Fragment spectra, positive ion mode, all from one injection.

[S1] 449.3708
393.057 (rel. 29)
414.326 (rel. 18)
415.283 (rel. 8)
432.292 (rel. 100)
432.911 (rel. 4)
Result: Ion formula C27H49N2O3+; adduct and structure open. This scan alone may not settle the call. Much of the strong signal is not assigned to this ion. RT 656 s.

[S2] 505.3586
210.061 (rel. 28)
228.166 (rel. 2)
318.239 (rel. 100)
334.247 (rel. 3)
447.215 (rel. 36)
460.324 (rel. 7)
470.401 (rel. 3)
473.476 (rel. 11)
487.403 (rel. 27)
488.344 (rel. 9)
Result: Ion formula C27H50N2NaO5+; adduct and structure open. This scan alone may not settle the call. RT 612 s.
Peak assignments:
318.239 C18H33NNaO2+

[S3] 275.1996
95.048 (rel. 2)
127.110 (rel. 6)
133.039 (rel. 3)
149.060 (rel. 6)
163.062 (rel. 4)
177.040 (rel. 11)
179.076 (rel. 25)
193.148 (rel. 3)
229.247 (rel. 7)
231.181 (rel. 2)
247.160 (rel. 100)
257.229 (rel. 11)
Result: Ion formula C18H27O2+; adduct and structure open. This scan alone may not settle the call. Much of the strong signal is not assigned to this ion. RT 620 s.

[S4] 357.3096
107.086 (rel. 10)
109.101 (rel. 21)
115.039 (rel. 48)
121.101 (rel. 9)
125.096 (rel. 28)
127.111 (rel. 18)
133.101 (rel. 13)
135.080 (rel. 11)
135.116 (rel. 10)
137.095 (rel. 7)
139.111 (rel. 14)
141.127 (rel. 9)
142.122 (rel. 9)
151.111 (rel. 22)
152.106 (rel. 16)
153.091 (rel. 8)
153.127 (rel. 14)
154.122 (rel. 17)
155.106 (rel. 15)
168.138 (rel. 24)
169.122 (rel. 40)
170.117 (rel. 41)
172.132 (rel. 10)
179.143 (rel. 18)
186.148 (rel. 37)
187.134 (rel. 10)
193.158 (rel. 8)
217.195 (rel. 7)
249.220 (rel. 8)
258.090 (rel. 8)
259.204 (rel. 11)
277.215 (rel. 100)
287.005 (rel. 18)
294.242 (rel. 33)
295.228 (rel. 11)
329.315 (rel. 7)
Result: Ion formula probably C20H41N2O3+. This spectrum alone may not be enough to confirm it. RT 645 s.
Peak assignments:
107.086 C8H11+
109.101 C8H13+
115.039 C5H7O3+
121.101 C9H13+
125.096 C8H13O+
127.111 C8H15O+
133.101 C10H13+
135.080 C9H11O+
135.116 C10H15+
137.095 C9H13O+
139.111 C9H15O+
141.127 C9H17O+
142.122 C8H16NO+
151.111 C10H15O+
152.106 C9H14NO+
153.091 C9H13O2+
153.127 C10H17O+
154.122 C9H16NO+
155.106 C9H15O2+
168.138 C10H18NO+
169.122 C10H17O2+
170.117 C9H16NO2+
172.132 C9H18NO2+
179.143 C12H19O+
186.148 C10H20NO2+
187.134 C13H17N+•
193.158 C13H21O+
249.220 C17H29O+
294.242 C18H32NO2+ loss of C2H9NO
329.315 C19H41N2O2+ loss of CO
Candidates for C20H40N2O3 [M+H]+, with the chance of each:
0.15 carboxymethyl-dimethyl-[3-(tridecanoylamino)propyl]azanium, CCCCCCCCCCCCC(=O)NCCC[N+](C)(C)CC(=O)[O-]
0.10 2,5-diaminopentanoic acid pentadecanoic acid, CCCCCCCCCCCCCCC(=O)NC(CCCN)C(=O)O
0.75 something else

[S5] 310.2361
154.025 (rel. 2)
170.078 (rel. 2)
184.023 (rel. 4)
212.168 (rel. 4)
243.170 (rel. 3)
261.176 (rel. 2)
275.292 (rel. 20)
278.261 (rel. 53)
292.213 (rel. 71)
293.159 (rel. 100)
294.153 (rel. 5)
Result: Ion formula C18H32NO3+; adduct and structure open. This scan alone may not settle the call. Much of the strong signal is not assigned to this ion. RT 586 s.

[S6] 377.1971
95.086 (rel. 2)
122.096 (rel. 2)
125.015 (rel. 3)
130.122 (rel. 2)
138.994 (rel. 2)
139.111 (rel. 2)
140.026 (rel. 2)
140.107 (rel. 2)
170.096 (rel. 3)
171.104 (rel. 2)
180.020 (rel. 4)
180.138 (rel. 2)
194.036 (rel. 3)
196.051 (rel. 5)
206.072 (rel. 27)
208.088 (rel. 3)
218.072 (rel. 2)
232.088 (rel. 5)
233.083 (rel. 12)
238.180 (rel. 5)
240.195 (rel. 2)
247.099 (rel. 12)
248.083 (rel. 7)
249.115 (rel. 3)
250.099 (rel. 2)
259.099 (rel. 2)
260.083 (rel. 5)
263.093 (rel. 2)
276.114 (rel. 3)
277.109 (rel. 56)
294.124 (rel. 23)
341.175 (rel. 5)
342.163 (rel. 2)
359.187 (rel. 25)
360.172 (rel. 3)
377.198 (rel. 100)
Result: C21H30ClN2O2+; most likely C21H29ClN2O2 as [M+H]+. No structure assigned. RT 568 s.
Peak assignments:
125.015 C7H6Cl+
140.026 C7H7ClN+
170.096 C12H12N+
180.020 C9H7ClNO+
194.036 C10H9ClNO+
196.051 C10H11ClNO+
206.072 C12H13ClN+
208.088 C12H15ClN+
232.088 C14H15ClN+
233.083 C13H14ClN2+
238.180 C14H24NO2+
247.099 C14H16ClN2+
248.083 C14H15ClNO+
249.115 C14H18ClN2+
260.083 C15H15ClNO+
276.114 C16H19ClNO+
277.109 C15H18ClN2O+
294.124 C16H21ClNO2+ loss of C5H9N
341.175 C21H26ClN2+ loss of 2 H2O
359.187 C21H28ClN2O+ loss of H2O
360.172 C21H27ClNO2+ loss of NH3
377.198 C21H30ClN2O2+ (precursor)

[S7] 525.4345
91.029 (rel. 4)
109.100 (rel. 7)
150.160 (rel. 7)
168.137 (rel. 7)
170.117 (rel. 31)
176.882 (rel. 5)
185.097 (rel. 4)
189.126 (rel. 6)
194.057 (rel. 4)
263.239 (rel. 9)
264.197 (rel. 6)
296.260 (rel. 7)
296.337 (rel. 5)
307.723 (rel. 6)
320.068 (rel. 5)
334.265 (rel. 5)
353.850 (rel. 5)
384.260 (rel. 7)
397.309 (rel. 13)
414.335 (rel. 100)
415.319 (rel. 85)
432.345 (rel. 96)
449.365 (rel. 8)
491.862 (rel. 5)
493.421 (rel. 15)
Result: Low-mass fragments fit 109.100 C8H13+. Candidate ion formulas, none certain: C29H57N4O4+ (48% of fragment height). RT 659 s.

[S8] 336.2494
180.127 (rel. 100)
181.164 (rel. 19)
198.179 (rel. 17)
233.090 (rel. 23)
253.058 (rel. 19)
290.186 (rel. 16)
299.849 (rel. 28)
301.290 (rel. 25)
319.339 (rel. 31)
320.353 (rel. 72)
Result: Ion formula probably C18H35NNaO3+. Another ion of the same compound would help confirm this. RT 621 s.

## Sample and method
Sample origin: Mus musculus
MS platform: LTQ Orbitrap Velos
Study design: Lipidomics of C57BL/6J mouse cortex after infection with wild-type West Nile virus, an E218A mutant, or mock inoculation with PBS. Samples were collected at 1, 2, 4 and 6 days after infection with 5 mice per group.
Sample: extract: MPLEx chloroform/methanol, lipid phase; method: LC-MS/MS lipidomics, positive mode, C18 150 mm; time: 6 days; strain: C57BL/6J; material: brain cortex; treatment: mock (PBS)
Dataset: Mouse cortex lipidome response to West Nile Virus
